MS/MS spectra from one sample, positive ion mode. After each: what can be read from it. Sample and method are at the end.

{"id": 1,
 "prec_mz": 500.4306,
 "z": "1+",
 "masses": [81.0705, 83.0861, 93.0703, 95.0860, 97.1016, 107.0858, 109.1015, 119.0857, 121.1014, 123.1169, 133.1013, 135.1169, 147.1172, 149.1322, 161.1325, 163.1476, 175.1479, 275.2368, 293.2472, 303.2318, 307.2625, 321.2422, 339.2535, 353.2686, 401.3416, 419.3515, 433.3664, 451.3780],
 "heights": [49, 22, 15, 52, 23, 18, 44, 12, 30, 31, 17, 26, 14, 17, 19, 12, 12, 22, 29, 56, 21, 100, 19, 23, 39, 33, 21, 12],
 "label": ["C6H9+", "C6H11+", "C7H9+", "C7H11+", "C7H13+", "C8H11+", "C8H13+", "C9H11+", "", "C9H15+", "", "C10H15+", "C11H15+", "C11H17+", "C12H17+", "C12H19+", "C13H19+", "C19H31O+", "", "", "", "", "", "", "C27H45O2+ (loss of C2H13NO3)", "", "", "C28H51O4+ (loss of CH7NO)"]}
Annotation: C29H58NO5+; most likely C29H54O5 as [M+NH4]+. No structure assigned. This scan alone may not settle the call. Confidence 0.91. Retention time: 12.1 min.

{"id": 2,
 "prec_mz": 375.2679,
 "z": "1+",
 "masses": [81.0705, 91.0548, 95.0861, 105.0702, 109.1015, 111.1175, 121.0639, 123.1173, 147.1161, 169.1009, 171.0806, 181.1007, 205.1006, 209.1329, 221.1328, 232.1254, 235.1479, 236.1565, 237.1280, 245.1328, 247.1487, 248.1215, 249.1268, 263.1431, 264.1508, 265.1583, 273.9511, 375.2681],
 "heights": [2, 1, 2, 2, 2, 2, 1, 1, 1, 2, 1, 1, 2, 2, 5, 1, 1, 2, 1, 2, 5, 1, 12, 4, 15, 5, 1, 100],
 "label": ["C6H9+", "C7H7+", "C7H11+", "C8H9+", "C8H13+", "C8H15+", "", "C9H15+", "", "C13H13+", "C12H11O+", "C14H13+ (loss of C13H22O)", "", "C16H17+ (loss of C11H18O)", "C17H17+ (loss of C10H18O)", "", "C18H19+ (loss of C9H16O)", "C18H20+•", "C17H17O+ (loss of C10H18)", "C19H17+ (loss of C8H18O)", "C19H19+ (loss of C8H16O)", "", "", "C19H19O+ (loss of C8H16)", "C19H20O+•", "C19H21O+ (loss of C8H14)", "", "precursor"]}
Annotation: Ion formula probably C27H35O+. Confidence 0.79. Retention time: 12.1 min.

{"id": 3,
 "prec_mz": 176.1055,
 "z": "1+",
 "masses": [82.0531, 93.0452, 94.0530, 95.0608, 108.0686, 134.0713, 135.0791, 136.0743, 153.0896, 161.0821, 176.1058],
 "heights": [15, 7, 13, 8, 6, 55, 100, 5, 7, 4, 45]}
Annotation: By mass alone: 134.0713 C7H8N3+. Formula: undetermined. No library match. Retention time: 12.2 min.

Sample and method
Source given for the study: environmental samples
Mass spectrometer: Q Exactive
Sample: treatment: xenobiotic mix spike; dose: 10 ng; time: 20 h; setting: coastal seawater pier; storage ph: 2; material: seawater extracted on PPL resin
Project: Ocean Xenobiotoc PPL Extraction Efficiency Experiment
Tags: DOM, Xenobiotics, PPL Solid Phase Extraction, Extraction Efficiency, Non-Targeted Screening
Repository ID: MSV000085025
